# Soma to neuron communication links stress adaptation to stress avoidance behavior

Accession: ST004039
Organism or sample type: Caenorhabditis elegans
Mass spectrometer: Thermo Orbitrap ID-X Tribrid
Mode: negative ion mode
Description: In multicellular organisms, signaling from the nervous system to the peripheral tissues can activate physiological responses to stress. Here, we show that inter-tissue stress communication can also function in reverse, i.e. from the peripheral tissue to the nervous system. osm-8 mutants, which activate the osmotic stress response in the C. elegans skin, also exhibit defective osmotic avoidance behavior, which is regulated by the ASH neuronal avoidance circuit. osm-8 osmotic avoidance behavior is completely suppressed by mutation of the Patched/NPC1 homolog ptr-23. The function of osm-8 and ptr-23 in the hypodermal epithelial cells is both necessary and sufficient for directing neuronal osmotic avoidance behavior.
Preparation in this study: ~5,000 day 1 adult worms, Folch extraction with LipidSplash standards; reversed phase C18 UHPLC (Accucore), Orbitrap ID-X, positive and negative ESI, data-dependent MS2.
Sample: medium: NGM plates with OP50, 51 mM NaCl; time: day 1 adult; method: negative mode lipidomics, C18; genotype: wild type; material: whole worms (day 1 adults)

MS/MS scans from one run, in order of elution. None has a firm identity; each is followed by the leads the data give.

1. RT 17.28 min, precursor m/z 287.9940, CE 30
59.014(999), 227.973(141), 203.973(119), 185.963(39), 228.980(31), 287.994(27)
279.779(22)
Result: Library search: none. Ranked ion formulas (unconfirmed): C6H11NO8PS-, score 0.28. Neutral losses: C2H4O2 to 227.973.

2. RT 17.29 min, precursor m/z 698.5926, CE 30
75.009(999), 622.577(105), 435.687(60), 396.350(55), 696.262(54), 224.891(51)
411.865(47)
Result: Best ion formula, uncertain: C41H80NO7-.
Annotated peaks: 75.009 C2H3O3-; 622.577 C39H76NO4- loss of C2H4O3

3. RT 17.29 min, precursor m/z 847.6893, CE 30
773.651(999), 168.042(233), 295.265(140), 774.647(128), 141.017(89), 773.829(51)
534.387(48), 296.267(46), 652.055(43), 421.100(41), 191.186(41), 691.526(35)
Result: The ion is C47H96N2O8P-.

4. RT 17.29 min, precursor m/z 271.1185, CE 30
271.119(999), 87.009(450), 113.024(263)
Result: The ion is C13H19O6-. This scan alone may not settle the call.
Annotated peaks: 87.009 C3H3O3-; 113.024 C5H5O3-; 271.119 C13H19O6- precursor

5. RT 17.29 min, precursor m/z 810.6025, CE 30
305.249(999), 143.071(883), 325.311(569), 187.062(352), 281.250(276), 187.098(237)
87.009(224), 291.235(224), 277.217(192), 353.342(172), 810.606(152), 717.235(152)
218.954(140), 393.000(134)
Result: Best ion formula, uncertain: C46H85NO8P-. Class: Glycerophospholipids.
Annotated peaks: 87.009 C3H3O3-; 143.071 C7H11O3-; 187.098 C9H15O4-; 277.217 C18H29O2-; 305.249 C20H33O2-; 325.311 C21H41O2-; 353.342 C23H45O2-; 810.606 C46H85NO8P- precursor

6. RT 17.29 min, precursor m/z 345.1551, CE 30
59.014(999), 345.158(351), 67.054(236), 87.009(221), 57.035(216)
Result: Best ion formula, uncertain: C16H25O8-.
Annotated peaks: 57.035 C3H5O-; 59.014 C2H3O2-; 87.009 C3H3O3-; 345.158 C16H25O8- precursor

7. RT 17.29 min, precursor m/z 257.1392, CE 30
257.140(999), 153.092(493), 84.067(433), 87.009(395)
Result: Best ion formula, uncertain: C13H21O5-. The spectrum may be mixed.
Annotated peaks: 87.009 C3H3O3-; 153.092 C9H13O2-; 257.140 C13H21O5- precursor

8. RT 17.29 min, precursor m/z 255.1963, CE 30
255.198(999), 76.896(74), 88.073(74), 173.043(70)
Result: The ion is C15H27O3-. This scan alone may not settle the call. The spectrum may be mixed.

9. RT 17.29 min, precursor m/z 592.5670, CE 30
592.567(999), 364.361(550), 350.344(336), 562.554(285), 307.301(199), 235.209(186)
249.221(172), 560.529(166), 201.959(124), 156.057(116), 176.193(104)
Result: Best ion formula, uncertain: C38H74NO3-.

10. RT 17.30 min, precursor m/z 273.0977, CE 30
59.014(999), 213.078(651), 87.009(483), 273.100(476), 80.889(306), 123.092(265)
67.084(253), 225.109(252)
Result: The ion is C12H17O7-. The spectrum may be mixed.

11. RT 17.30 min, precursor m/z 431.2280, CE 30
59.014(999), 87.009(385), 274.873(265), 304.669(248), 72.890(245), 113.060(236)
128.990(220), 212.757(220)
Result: The ion is C21H35O9-. This scan alone may not settle the call.
Annotated peaks: 59.014 C2H3O2-; 87.009 C3H3O3-; 113.060 C6H9O2-

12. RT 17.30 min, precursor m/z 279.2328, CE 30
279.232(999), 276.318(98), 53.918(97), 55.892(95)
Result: The ion is C18H31O2-. May be an in-source fragment.

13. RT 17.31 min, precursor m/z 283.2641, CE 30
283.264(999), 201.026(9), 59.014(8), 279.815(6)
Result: Best ion formula, uncertain: C18H35O2-.

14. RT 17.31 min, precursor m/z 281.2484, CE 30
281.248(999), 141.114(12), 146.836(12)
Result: Best ion formula, uncertain: C18H33O2-. This scan alone may not settle the call.

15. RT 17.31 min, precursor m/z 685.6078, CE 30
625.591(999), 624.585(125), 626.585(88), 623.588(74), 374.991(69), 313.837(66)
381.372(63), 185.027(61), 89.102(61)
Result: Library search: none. Ranked ion formulas (unconfirmed): C40H81N2O6-, score 0.08. The spectrum may be mixed.
